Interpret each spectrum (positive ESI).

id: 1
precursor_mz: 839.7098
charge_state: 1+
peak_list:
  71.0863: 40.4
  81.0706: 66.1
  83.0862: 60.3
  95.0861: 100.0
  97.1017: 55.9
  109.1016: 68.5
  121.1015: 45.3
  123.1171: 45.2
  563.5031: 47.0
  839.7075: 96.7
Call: By mass alone: 121.1015 C9H13+, 109.1016 C8H13+, 97.1017 C7H13+, 95.0861 C7H11+, 83.0862 C6H11+, 81.0706 C6H9+, 71.0863 C5H11+. Observed at 10.9 min.

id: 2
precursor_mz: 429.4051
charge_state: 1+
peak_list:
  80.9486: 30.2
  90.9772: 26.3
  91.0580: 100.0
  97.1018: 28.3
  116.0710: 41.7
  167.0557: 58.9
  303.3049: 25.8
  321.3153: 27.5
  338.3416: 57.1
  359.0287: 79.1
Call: By mass alone: 116.0710 C5H10NO2+, 97.1018 C7H13+. Observed at 11.0 min.

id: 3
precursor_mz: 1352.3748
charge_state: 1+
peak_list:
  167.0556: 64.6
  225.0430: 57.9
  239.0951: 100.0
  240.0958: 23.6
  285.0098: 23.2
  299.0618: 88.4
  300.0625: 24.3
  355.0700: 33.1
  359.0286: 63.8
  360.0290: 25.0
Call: Reads as siloxane background ion. Observed at 11.0 min.

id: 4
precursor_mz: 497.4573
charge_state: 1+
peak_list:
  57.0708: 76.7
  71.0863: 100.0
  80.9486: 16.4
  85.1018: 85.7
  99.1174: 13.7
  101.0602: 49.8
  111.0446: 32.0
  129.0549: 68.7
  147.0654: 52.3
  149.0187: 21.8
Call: Candidate ion formulas, none certain: C31H61O4+, score 0.84. The first would be C31H60O4 as [M+H]+. Assuming C31H61O4+: main product ions: 147.0654 C6H11O4+, 129.0549 C6H9O3+, 111.0446 C6H7O2+, 101.0602 C5H9O2+, 99.1174 C7H15+, 85.1018 C6H13+, 71.0863 C5H11+, 57.0708 C4H9+. Observed at 11.0 min.

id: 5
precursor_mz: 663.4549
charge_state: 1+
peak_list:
  55.0300: 5.8
  57.0708: 2.8
  136.0619: 10.2
  383.1409: 7.8  # C22H24O4P+
  439.2037: 42.2  # C26H32O4P+
  440.2068: 7.7
  495.2663: 100.0  # C30H40O4P+
  496.2696: 23.1
  551.3291: 13.6  # C34H48O4P+
  552.3327: 3.3
Call: [M+H]+ of C42H63O4P, probably Tris(2,4-di-tert-butylphenyl)phosphate, CC(C)(C)c1ccc(OP(=O)(Oc2ccc(C(C)(C)C)cc2C(C)(C)C)Oc2ccc(C(C)(C)C)cc2C(C)(C)C)c(C(C)(C)C)c1. Class: Organic phosphoric acids and derivatives. Observed at 11.0 min.
Ranked candidates for C42H63O4P [M+H]+: Tris(2,4-di-tert-butylphenyl)phosphate, CC(C)(C)c1ccc(OP(=O)(Oc2ccc(C(C)(C)C)cc2C(C)(C)C)Oc2ccc(C(C)(C)C)cc2C(C)(C)C)c(C(C)(C)C)c1: 0.81; something else: 0.19

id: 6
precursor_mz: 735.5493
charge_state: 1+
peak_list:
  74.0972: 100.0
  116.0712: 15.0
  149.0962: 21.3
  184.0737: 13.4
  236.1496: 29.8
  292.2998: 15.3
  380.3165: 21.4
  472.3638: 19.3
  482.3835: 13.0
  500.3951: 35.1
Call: By mass alone: 116.0712 C5H10NO2+, 74.0972 C4H12N+. Observed at 11.0 min.

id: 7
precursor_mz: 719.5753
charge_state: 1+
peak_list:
  81.0705: 10.3  # C6H9+
  95.0861: 16.0  # C7H11+
  109.1016: 14.0  # C8H13+
  116.0710: 25.3
  135.1171: 9.9  # C10H15+
  184.0737: 12.0
  351.2297: 100.0  # C22H32NaO2+
  352.2329: 14.2
  378.3007: 33.6
  380.3165: 35.6
Call: A weak lead: CE 22:6, C49H76O2, [M+Na]+. Observed at 11.0 min.

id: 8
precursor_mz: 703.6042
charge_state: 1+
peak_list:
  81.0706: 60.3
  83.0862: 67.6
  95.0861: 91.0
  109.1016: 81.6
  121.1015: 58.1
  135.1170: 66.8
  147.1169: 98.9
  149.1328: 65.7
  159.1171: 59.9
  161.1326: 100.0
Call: Candidate ion formulas, none certain: C48H79O3+, score 0.55. The first would be C48H78O3 as [M+H]+. Assuming C48H79O3+: peaks explained: 161.1326 C12H17+, 159.1171 C12H15+, 149.1328 C11H17+, 147.1169 C11H15+, 135.1170 C10H15+, 121.1015 C9H13+, 109.1016 C8H13+, 95.0861 C7H11+, 83.0862 C6H11+, 81.0706 C6H9+. Observed at 11.0 min.

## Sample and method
Sample origin: Mus musculus
Instrument: Q Exactive Plus
This injection: dose: 0; treatment: untreated control; material: cells; strain: Neuro-2a
Data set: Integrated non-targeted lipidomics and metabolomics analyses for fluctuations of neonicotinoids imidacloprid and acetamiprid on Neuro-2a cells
